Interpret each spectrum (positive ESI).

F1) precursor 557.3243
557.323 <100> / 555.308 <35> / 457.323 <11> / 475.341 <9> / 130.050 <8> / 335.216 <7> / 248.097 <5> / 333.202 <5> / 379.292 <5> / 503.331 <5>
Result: Small ions: 130.050 C5H8NO3+. RT = 401 s

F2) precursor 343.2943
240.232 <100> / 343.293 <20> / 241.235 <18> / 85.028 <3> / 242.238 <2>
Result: Best ion formula, uncertain: C19H39N2O3+. A better scan would help confirm this. RT = 403 s

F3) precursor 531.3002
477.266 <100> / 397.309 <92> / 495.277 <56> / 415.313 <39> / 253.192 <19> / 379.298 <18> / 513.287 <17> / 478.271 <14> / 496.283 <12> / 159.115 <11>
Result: Precursor loses H2O to 513.287, 2 H2O to 495.277, 3 H2O to 477.266. RT = 404 s

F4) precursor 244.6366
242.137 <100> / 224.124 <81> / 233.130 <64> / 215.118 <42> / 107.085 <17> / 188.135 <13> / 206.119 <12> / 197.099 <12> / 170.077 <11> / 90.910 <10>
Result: Not annotated. RT = 408 s

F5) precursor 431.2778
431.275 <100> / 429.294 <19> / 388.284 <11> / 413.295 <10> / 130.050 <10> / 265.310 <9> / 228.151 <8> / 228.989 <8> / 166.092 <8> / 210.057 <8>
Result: Small ions: 130.050 C5H8NO3+. RT = 409 s

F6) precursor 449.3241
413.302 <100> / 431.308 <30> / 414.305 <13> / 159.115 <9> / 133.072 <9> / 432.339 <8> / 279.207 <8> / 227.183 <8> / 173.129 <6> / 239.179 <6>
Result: Likely formula C27H44O5 ([M+H]+, ion C27H45O5+). RT = 415 s.
Fragment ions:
- m/z 413.302 C27H41O3+ (2 H2O lost)
- m/z 239.179 C18H23+
- m/z 159.115 C12H15+

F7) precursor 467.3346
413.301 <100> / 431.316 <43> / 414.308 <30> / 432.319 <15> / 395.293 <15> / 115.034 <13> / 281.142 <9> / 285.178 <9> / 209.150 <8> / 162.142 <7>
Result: Likely formula C27H46O6 ([M+H]+, ion C27H47O6+). Class: Steroids and steroid derivatives. RT = 415 s.
Fragment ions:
- m/z 431.316 C27H43O4+ (2 H2O lost)
- m/z 413.301 C27H41O3+ (3 H2O lost)
- m/z 395.293 C27H39O2+ (H8O4 lost)

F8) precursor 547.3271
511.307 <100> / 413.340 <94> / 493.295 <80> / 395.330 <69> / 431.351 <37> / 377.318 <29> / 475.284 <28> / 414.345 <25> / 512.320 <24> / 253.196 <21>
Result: Best ion formula, uncertain: C28H51O8S+. A better scan would help confirm this. RT = 416 s

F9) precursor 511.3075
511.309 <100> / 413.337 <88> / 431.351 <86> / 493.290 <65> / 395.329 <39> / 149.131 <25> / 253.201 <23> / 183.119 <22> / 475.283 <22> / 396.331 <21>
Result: Best ion formula, uncertain: C28H47O6S+. May be an in-source fragment. Much of the strong signal is not assigned to this ion. RT = 416 s

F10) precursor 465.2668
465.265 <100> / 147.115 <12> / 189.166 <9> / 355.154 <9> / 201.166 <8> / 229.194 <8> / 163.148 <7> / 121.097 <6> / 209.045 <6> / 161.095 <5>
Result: No annotation. RT = 418 s

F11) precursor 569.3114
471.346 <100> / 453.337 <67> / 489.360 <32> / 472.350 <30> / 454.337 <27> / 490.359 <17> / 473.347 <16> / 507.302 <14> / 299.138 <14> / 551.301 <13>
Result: Likely formula C28H50O8S ([M+Na]+, ion C28H50NaO8S+). RT = 418 s

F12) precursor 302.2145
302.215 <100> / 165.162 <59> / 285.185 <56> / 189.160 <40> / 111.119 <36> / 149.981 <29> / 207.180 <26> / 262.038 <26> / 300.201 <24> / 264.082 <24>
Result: No confident match or formula. RT = 418 s

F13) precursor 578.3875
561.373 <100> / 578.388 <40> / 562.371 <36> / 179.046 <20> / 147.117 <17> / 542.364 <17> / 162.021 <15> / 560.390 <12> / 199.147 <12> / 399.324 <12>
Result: Precursor loses 2 H2O to 542.364. RT = 423 s

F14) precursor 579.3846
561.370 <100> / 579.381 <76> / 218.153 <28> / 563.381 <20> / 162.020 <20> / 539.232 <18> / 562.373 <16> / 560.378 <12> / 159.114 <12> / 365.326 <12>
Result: Precursor loses H2O to 561.370. RT = 424 s

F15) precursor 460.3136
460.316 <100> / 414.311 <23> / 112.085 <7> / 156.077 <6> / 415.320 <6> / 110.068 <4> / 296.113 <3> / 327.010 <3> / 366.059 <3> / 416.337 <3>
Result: Unassigned. RT = 424 s

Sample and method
Species: Mus musculus
MS platform: Bruker impact HD (Q-TOF)
Preparation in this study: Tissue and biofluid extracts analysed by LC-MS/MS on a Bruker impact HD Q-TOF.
Time: embryonic day 17.5
Study: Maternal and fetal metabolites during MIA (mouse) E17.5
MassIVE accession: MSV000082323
